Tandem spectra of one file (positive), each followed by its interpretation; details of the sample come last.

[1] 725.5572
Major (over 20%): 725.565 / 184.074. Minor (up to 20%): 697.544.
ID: Likely the lipid SM 36:4;O2 (C41H77N2O6P, [M+H]+). Retention 307 s.
Annotated peaks: m/z 184.074 C5H15NO4P+ | m/z 725.565 C41H78N2O6P+ precursor

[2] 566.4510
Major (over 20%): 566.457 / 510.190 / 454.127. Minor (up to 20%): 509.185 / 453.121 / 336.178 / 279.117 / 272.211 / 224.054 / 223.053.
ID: Tentative composition C30H65NO6P+. Retention 278 s.

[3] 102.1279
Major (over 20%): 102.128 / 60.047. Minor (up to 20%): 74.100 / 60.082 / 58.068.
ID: Tentative composition C6H16N+. Retention 326 s.

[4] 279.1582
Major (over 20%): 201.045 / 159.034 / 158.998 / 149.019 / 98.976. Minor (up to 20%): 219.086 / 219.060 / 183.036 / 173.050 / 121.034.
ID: Probably not a sample metabolite as such: calcium adduct ion, CaC10H27N2O4+. Retention 323 s.

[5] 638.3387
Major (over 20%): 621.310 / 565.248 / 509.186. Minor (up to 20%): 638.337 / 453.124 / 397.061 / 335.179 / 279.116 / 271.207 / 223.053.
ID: Tentative composition C33H54NO7P2+. Retention 283 s.
Candidates for C33H50O7P2 [M+NH4]+, with the chance of each: CC(C)(C)c1ccc(OP2OCC3(CO2)COP(=O)(Oc2ccc(C(C)(C)C)cc2C(C)(C)C)OC3)c(C(C)(C)C)c1, p=39% | other, p=61%
Annotated peaks: m/z 223.053 C11H12O3P+ | m/z 271.207 C19H27O+ | m/z 279.116 C15H20O3P+ | m/z 453.124 C21H27O7P2+ loss of C12H27N | m/z 509.186 C25H35O7P2+ loss of C8H19N | m/z 565.248 C29H43O7P2+ loss of C4H11N | m/z 621.310 C33H51O7P2+ loss of NH3 | m/z 638.337 C33H54NO7P2+ precursor

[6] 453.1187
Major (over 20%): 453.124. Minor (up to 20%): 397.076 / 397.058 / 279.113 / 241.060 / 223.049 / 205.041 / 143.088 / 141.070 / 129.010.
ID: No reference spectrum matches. No formula scored well. Losses from the precursor: C4H8 to 397.058. Small ions: 141.070 C11H9+. Retention 281 s.

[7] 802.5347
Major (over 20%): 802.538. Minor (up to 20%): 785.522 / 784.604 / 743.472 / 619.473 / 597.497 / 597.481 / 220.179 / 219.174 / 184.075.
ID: Likely the lipid PC 36:5 (C44H78NO8P, [M+Na]+). Retention 330 s.
Annotated peaks: m/z 184.075 C12H10NO+ | m/z 219.174 C13H24NaO+ | m/z 802.538 C44H78NNaO8P+ precursor

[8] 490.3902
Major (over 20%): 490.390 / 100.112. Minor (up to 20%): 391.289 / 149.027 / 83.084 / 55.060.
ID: Ion C30H52NO4+, likely [M+H]+ of C30H51NO4; structure open. Retention 303 s.
Annotated peaks: m/z 100.112 C6H14N+ | m/z 490.390 C30H52NO4+ precursor

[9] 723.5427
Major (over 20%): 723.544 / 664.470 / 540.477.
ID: A weak lead: SM 34:2;O2, C39H77N2O6P, [M+Na]+. Retention 314 s.
Annotated peaks: m/z 664.470 C36H68NNaO6P+ loss of C3H9N | m/z 723.544 C39H77N2NaO6P+ precursor

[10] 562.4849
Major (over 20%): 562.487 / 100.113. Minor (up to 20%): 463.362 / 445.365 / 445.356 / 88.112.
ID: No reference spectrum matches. Candidate ion formulas, none certain: C35H64NO4+ 0.31. Small ions: 100.113 C6H14N+, 88.112 C5H14N+. Retention 293 s.

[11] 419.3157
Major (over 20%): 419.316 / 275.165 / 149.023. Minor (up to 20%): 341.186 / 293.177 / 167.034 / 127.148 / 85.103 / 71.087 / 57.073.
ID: Ion C26H43O4+, likely [M+H]+ of C26H42O4; structure open. Class: Benzene and substituted derivatives. This scan alone may not settle the call. Retention 288 s.
Candidates for C26H42O4 [M+H]+, with the chance of each: Diisononyl phthalate, CC(C)CCCCCCOC(=O)c1ccccc1C(=O)OCCCCCCC(C)C, p=24% | bis(4,5-dimethylheptyl) benzene-1,2-dicarboxylate, CCC(C)C(C)CCCOC(=O)c1ccccc1C(=O)OCCCC(C)C(C)CC, p=3% | bis(4,5,5-trimethylhexyl) benzene-1,2-dicarboxylate, CC(CCCOC(=O)c1ccccc1C(=O)OCCCC(C)C(C)(C)C)C(C)(C)C, p=3% | Bis(3,5,5-trimethylhexyl) phthalate, CC(CCOC(=O)c1ccccc1C(=O)OCCC(C)CC(C)(C)C)CC(C)(C)C, p=3% | other, p=67%
Annotated peaks: m/z 127.148 C9H19+ | m/z 149.023 C8H5O3+ | m/z 167.034 C8H7O4+ | m/z 275.165 C17H23O3+ loss of C9H20O | m/z 419.316 C26H43O4+ precursor

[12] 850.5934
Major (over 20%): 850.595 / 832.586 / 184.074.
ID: Likely the lipid PC 40:6;O (C48H84NO9P, [M+H]+). Retention 305 s.
Annotated peaks: m/z 184.074 C5H15NO4P+ | m/z 832.586 C48H83NO8P+ loss of H2O | m/z 850.595 C48H85NO9P+ precursor

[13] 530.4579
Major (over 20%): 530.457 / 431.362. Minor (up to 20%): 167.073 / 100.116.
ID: The ion is C34H60NO3+. This scan alone may not settle the call. Retention 325 s.

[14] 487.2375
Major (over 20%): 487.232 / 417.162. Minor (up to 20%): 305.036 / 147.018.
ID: Ion C24H41O6P2+, likely [M+H]+ of C24H40O6P2; structure open. This scan alone may not settle the call. Retention 306 s.
Candidates for C24H40O6P2 [M+H]+, with the chance of each: CC(C)(C)COP1OCC2(CO1)COP(Oc1ccc(C(C)(C)C)cc1C(C)(C)C)OC2 (in silico), p=15% | other, p=85%
Annotated peaks: m/z 305.036 C11H15O6P2+ loss of C13H26 | m/z 417.162 C19H31O6P2+ loss of C5H10

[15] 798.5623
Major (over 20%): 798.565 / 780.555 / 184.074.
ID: Ion C44H81NO9P+, likely [M+H]+ of C44H80NO9P; structure open. Class: Glycerophospholipids. Retention 295 s.
Annotated peaks: m/z 184.074 C5H15NO4P+ | m/z 780.555 C44H79NO8P+ loss of H2O | m/z 798.565 C44H81NO9P+ precursor

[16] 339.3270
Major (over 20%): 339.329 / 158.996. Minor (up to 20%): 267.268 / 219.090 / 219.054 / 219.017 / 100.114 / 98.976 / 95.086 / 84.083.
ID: Tentative composition C22H43O2+. This scan alone may not settle the call. Retention 291 s.

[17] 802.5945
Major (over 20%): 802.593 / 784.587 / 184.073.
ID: Tentative composition C44H85NO9P+. This scan alone may not settle the call. Retention 307 s.
Annotated peaks: m/z 184.073 C5H15NO4P+ | m/z 784.587 C44H83NO8P+ loss of H2O | m/z 802.593 C44H85NO9P+ precursor

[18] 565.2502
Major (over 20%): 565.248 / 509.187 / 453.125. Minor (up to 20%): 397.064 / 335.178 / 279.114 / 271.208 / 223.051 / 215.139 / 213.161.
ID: Tentative composition C29H43O7P2+. Retention 277 s.
Annotated peaks: m/z 271.208 C19H27O+ | m/z 453.125 C21H27O7P2+ loss of C8H16 | m/z 509.187 C25H35O7P2+ loss of C4H8 | m/z 565.248 C29H43O7P2+ precursor

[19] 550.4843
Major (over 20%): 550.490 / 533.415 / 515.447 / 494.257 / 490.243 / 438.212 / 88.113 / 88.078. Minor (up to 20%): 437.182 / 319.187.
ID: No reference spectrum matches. No formula scored well. Losses from the precursor: H2O + NH3 to 515.447. Small ions: 88.113 C5H14N+. Retention 299 s.

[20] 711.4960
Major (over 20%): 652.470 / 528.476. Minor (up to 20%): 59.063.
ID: Tentative composition C42H67N2O7+. Another ion of the same compound would help confirm this. Retention 322 s.
Annotated peaks: m/z 652.470 C41H64O6+•

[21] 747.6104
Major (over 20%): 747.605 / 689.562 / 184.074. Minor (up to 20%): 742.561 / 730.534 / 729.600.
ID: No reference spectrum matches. Candidate ion formulas, none certain: C41H83N2O9+ 0.55. If right, neutral C41H82N2O9, [M+H]+. Assuming C41H83N2O9+: fragments: 729.600 C41H81N2O8+, 689.562 C39H77O9+. Retention 329 s.

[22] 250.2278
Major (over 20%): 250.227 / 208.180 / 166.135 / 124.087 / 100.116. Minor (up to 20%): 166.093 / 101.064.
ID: Ion C15H28N3+, likely [M+H]+ of C15H27N3; structure open. Retention 298 s.
Annotated peaks: m/z 124.087 C6H10N3+ loss of C9H18 | m/z 166.135 C9H16N3+ loss of C6H12 | m/z 208.180 C12H22N3+ loss of C3H6 | m/z 250.227 C15H28N3+ precursor

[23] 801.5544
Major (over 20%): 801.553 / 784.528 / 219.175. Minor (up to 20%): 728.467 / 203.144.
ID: [M+NH4]+ of C48H69N3O6; best candidate, uncertain: Irganox 3114, CC(C)(C)c1cc(Cn2c(=O)n(Cc3cc(C(C)(C)C)c(O)c(C(C)(C)C)c3)c(=O)n(Cc3cc(C(C)(C)C)c(O)c(C(C)(C)C)c3)c2=O)cc(C(C)(C)C)c1O. Class: Benzene and substituted derivatives. Retention 334 s.
Candidates for C48H69N3O6 [M+NH4]+, with the chance of each: Irganox 3114, CC(C)(C)c1cc(Cn2c(=O)n(Cc3cc(C(C)(C)C)c(O)c(C(C)(C)C)c3)c(=O)n(Cc3cc(C(C)(C)C)c(O)c(C(C)(C)C)c3)c2=O)cc(C(C)(C)C)c1O, p=66% | other, p=34%
Annotated peaks: m/z 203.144 C14H19O+ | m/z 219.175 C15H23O+ | m/z 728.467 C44H62N3O6+ loss of C4H11N | m/z 784.528 C48H70N3O6+ loss of NH3 | m/z 801.553 C48H73N4O6+ precursor

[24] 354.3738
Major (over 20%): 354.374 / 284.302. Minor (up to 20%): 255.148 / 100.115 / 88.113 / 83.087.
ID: Tentative composition C23H48NO+. This scan alone may not settle the call. Retention 301 s.

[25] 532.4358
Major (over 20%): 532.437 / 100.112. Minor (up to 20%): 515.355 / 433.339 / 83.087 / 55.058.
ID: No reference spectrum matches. Candidate ion formulas, none certain: C33H58NO4+ 0.23. Small ions: 100.112 C6H14N+. Retention 303 s.

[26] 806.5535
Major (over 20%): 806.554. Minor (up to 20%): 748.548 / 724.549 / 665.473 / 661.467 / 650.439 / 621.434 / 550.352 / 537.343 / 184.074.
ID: Tentative composition C42H81NO11P+. Retention 315 s.
Annotated peaks: m/z 184.074 C5H15NO4P+ | m/z 550.352 C27H53NO8P+ | m/z 650.439 C33H65NO9P+ loss of C9H16O2 | m/z 724.549 C38H79NO9P+ loss of C4H2O2 | m/z 748.548 C40H79NO9P+ loss of C2H2O2 | m/z 806.554 C42H81NO11P+ precursor

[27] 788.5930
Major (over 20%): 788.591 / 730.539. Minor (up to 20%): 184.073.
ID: Tentative composition C42H83N3O8P+. Retention 333 s.
Candidates for C42H82N3O8P [M+H]+, with the chance of each: CCCCCCCCCCCCCCCC(=O)OCC(COP(=O)([O-])OCC[N+](C)(C)C)OC(=O)CCCCCCCCCCCCC1(CCCC)N=N1, p=14% | CCCCCCCCCCCCCCCCCC(=O)OCC(COP(=O)([O-])OCC[N+](C)(C)C)OC(=O)CCCCCCCCCCC1(CCCC)N=N1, p=5% | CCCCCCCCCCCCCCCCCC(=O)OCC(COP(=O)([O-])OCC[N+](C)(C)C)OC(=O)CCCCC1(CCCCCCCCCC)N=N1, p=3% | other, p=78%
Annotated peaks: m/z 184.073 C5H15NO4P+ | m/z 730.539 C40H77NO8P+ loss of C2H6N2 | m/z 788.591 C42H83N3O8P+ precursor

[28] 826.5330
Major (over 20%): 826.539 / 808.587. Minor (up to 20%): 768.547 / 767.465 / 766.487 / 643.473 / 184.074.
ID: The ion is C46H78NNaO8P+. Class: Glycerophospholipids. Retention 328 s.
Annotated peaks: m/z 767.465 C43H69NaO8P+ loss of C3H9N | m/z 826.539 C46H78NNaO8P+ precursor

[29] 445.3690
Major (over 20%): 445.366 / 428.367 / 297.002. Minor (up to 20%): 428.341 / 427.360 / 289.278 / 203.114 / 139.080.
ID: The ion is C29H49O3+. This scan alone may not settle the call. Retention 295 s.

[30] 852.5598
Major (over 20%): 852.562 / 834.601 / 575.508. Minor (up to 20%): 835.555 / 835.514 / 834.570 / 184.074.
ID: The ion is C43H83NO13P+. Class: Glycerophospholipids. This scan alone may not settle the call. Retention 317 s.
Annotated peaks: m/z 184.074 C5H15NO4P+ | m/z 852.562 C43H83NO13P+ precursor

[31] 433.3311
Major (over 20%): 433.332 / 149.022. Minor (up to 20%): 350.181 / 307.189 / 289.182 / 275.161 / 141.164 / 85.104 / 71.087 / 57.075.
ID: The ion is C27H45O4+. This scan alone may not settle the call. Retention 301 s.

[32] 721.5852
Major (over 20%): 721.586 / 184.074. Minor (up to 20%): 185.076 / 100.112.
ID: Ion C39H82N2O7P+, likely [M+H]+ of C39H81N2O7P; structure open. Retention 329 s.
Annotated peaks: m/z 100.112 C6H14N+ | m/z 184.074 C5H15NO4P+ | m/z 721.586 C39H82N2O7P+ precursor

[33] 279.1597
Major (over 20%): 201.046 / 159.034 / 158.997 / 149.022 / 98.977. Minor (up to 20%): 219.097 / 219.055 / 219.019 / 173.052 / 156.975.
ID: Probably not a sample metabolite as such: calcium adduct ion, CaC10H27N2O4+. Retention 298 s.

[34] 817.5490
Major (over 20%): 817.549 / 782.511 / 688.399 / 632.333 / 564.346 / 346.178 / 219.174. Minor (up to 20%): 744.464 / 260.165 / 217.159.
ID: Ion C48H73N4O7+, likely [M+NH4]+ of C48H69N3O7; structure open. Class: Benzene and substituted derivatives. Retention 315 s.
Candidates for C48H69N3O7 [M+NH4]+, with the chance of each: CC(C)(C)c1cc(Cn2c(=O)n(Cc3cc(C(C)(C)C)c(O)c(C(C)(C)C)c3)c(=O)n(C(O)c3cc(C(C)(C)C)c(O)c(C(C)(C)C)c3)c2=O)cc(C(C)(C)C)c1O (in silico), p=12% | CC(C)(C)c1cc(Cn2c(=O)n(Cc3cc(C(C)(C)C)c(O)c(C(C)(C)C)c3)c(=O)n(Cc3cc(C(C)(C)C)c(O)c(C(C)(C)CO)c3)c2=O)cc(C(C)(C)C)c1O (in silico), p=4% | other, p=84%
Annotated peaks: m/z 217.159 C15H21O+ | m/z 219.174 C15H23O+ | m/z 260.165 C16H22NO2+ | m/z 564.346 C33H46N3O5+ | m/z 632.333 C36H46N3O7+ loss of C12H27N | m/z 688.399 C40H54N3O7+ loss of C8H19N | m/z 744.464 C44H62N3O7+ loss of C4H11N | m/z 782.511 C48H68N3O6+ loss of H2O + NH3 | m/z 817.549 C48H73N4O7+ precursor

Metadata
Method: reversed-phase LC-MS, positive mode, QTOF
Run type: pooled QC
Project: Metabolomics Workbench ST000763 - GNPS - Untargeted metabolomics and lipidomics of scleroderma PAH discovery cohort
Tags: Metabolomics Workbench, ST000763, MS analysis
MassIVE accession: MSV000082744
